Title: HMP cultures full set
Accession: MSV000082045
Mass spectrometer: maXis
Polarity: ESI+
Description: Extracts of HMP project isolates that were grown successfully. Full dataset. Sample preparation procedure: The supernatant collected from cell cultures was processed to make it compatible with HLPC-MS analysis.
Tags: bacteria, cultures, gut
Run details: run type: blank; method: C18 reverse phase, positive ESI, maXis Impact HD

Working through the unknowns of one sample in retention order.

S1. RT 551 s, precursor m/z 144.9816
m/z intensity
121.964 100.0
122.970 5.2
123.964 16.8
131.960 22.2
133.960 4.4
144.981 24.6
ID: Likely inorganic or metal-containing ion. (p = 0.80)

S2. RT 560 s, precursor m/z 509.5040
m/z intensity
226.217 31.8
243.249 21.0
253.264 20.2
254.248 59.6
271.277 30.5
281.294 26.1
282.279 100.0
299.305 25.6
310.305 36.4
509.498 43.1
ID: Ion C32H65N2O2+, likely [M+H]+ of C32H64N2O2; structure open. (p = 0.89).
Structure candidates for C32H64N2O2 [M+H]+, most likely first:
- 0.50 N-[2-(tetradecanoylamino)ethyl]hexadecanamide, CCCCCCCCCCCCCCCC(=O)NCCNC(=O)CCCCCCCCCCCCC
- 0.50 something else
Annotated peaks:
- m/z 226.217 C14H28NO+
- m/z 253.264 C16H33N2+
- m/z 254.248 C16H32NO+
- m/z 281.294 C18H37N2+
- m/z 282.279 C18H36NO+
- m/z 299.305 C18H39N2O+
- m/z 509.498 C32H65N2O2+ precursor

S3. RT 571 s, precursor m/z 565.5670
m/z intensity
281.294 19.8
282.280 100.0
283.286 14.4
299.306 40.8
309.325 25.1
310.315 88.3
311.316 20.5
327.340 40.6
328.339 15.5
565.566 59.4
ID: [M+H]+ of C36H72N2O2; probably N-[2-(hexadecanoylamino)ethyl]octadecanamide, CCCCCCCCCCCCCCCCCC(=O)NCCNC(=O)CCCCCCCCCCCCCCC or a near isomer. (p = 0.72).
Structure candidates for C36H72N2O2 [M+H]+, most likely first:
- 0.72 N-[2-(hexadecanoylamino)ethyl]octadecanamide, CCCCCCCCCCCCCCCCCC(=O)NCCNC(=O)CCCCCCCCCCCCCCC
- 0.28 something else
Annotated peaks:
- m/z 281.294 C18H37N2+
- m/z 282.280 C18H36NO+
- m/z 299.306 C18H39N2O+
- m/z 309.325 C20H41N2+
- m/z 565.566 C36H73N2O2+ precursor

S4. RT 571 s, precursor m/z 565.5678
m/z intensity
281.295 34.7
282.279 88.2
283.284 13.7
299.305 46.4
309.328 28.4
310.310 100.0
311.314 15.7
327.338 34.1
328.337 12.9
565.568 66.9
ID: [M+H]+ of C36H72N2O2; probably N-[2-(hexadecanoylamino)ethyl]octadecanamide, CCCCCCCCCCCCCCCCCC(=O)NCCNC(=O)CCCCCCCCCCCCCCC or a near isomer. (p = 0.72).
Structure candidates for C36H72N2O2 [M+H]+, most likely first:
- 0.72 N-[2-(hexadecanoylamino)ethyl]octadecanamide, CCCCCCCCCCCCCCCCCC(=O)NCCNC(=O)CCCCCCCCCCCCCCC
- 0.28 something else
Annotated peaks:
- m/z 281.295 C18H37N2+
- m/z 282.279 C18H36NO+
- m/z 299.305 C18H39N2O+
- m/z 309.328 C20H41N2+
- m/z 310.310 C20H40NO+
- m/z 327.338 C20H43N2O+
- m/z 565.568 C36H73N2O2+ precursor

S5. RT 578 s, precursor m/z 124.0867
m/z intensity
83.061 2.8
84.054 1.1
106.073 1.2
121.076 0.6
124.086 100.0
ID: Composition C6H10N3+; not identified further. A better scan would help confirm this.

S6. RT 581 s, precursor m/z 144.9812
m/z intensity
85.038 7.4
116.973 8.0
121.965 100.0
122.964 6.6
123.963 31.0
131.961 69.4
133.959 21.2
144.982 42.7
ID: Likely inorganic or metal-containing ion. (p = 0.80)

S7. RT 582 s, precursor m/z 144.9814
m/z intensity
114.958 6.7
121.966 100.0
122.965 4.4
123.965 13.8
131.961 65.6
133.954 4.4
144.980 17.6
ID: Likely inorganic or metal-containing ion. (p = 0.80)

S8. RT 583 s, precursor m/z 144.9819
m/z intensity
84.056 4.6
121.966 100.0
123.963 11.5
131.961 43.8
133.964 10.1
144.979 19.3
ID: Likely inorganic or metal-containing ion. (p = 0.80)

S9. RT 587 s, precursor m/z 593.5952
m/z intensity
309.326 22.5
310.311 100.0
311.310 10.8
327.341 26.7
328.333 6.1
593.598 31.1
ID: [M+H]+ of C38H76N2O2; a weak lead is CCCCCCCCCCCCCCCCCC(=O)NCCNC(=O)CCCCCCCCCCCCCCCCC or something close to it. A better scan would help confirm this. (p = 0.61).
Structure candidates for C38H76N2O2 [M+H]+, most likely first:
- 0.61 CCCCCCCCCCCCCCCCCC(=O)NCCNC(=O)CCCCCCCCCCCCCCCCC
- 0.39 something else
Annotated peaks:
- m/z 309.326 C20H41N2+
- m/z 310.311 C20H40NO+
- m/z 593.598 C38H77N2O2+ precursor

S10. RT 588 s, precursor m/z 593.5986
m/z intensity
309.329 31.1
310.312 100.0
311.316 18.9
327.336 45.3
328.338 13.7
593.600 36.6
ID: [M+H]+ of C38H76N2O2; probably CCCCCCCCCCCCCCCCCC(=O)NCCNC(=O)CCCCCCCCCCCCCCCCC or a near isomer. (p = 0.74).
Structure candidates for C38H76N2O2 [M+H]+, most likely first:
- 0.74 CCCCCCCCCCCCCCCCCC(=O)NCCNC(=O)CCCCCCCCCCCCCCCCC
- 0.26 something else
Annotated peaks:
- m/z 310.312 C20H40NO+
- m/z 327.336 C20H43N2O+
- m/z 593.600 C38H77N2O2+ precursor

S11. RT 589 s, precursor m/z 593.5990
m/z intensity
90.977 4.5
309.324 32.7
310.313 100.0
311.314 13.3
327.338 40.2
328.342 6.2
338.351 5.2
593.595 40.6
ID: Composition C38H77N2O2+; not identified further. A better scan would help confirm this.

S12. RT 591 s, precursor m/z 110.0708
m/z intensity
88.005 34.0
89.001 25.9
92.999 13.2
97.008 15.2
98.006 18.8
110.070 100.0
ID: Best ion formula, uncertain: C5H8N3+. A better scan would help confirm this.

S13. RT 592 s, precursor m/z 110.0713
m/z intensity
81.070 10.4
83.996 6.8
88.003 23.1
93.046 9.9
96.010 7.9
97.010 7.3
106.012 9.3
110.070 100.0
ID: Ion C5H8N3+, likely [M+H]+ of C5H7N3; structure open.

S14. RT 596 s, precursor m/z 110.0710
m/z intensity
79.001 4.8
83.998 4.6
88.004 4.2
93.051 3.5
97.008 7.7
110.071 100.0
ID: Ion C5H8N3+, likely [M+H]+ of C5H7N3; structure open.

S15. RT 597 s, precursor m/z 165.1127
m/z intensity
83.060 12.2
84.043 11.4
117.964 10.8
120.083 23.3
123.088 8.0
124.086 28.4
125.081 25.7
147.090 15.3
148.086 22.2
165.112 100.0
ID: Best ion formula, uncertain: C8H13N4+. A better scan would help confirm this. (p = 0.80).
Annotated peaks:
- m/z 83.060 C4H7N2+ loss of C4H6N2
- m/z 124.086 C6H10N3+ loss of C2H3N
- m/z 125.081 C5H9N4+ loss of C3H4
- m/z 148.086 C8H10N3+ loss of NH3
- m/z 165.112 C8H13N4+ precursor

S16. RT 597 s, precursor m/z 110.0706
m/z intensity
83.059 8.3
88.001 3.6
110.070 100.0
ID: Ion C5H8N3+, likely [M+H]+ of C5H7N3; structure open. A better scan would help confirm this. (p = 0.86).
Structure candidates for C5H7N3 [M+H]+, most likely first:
- 0.05 2-methyl-1,5-dihydropyrazole-3-carbonitrile, CN1NCC=C1C#N
- 0.03 N-(4-methylimidazol-1-yl)methanimine, C=Nn1cnc(C)c1
- 0.03 N-(2-methylimidazol-1-yl)methanimine, C=Nn1ccnc1C
- 0.89 something else
Annotated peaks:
- m/z 83.059 C4H7N2+ loss of HCN
- m/z 110.070 C5H8N3+ precursor

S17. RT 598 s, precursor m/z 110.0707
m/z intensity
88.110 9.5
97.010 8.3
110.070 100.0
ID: Composition C5H8N3+; not identified further. A better scan would help confirm this.

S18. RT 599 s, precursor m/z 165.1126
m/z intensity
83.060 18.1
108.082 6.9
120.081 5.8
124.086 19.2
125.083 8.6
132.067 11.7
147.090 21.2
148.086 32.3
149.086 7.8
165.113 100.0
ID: Composition C8H13N4+; not identified further. A better scan would help confirm this. (p = 0.93).
Annotated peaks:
- m/z 83.060 C4H7N2+ loss of C4H6N2
- m/z 124.086 C6H10N3+ loss of C2H3N
- m/z 125.083 C5H9N4+ loss of C3H4
- m/z 132.067 C8H8N2+•
- m/z 148.086 C8H10N3+ loss of NH3
- m/z 165.113 C8H13N4+ precursor

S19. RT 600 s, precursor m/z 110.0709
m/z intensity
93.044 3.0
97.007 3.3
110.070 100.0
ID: Ion C5H8N3+, likely [M+H]+ of C5H7N3; structure open.

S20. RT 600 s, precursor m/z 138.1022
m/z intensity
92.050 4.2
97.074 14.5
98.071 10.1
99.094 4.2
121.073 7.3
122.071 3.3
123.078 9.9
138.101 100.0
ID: Composition C7H12N3+; not identified further. (p = 0.97).
Annotated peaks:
- m/z 92.050 C6H6N+ loss of CH6N2
- m/z 98.071 C4H8N3+ loss of C3H4
- m/z 122.071 C6H8N3+ loss of CH4
- m/z 123.078 C6H9N3+•
- m/z 138.101 C7H12N3+ precursor
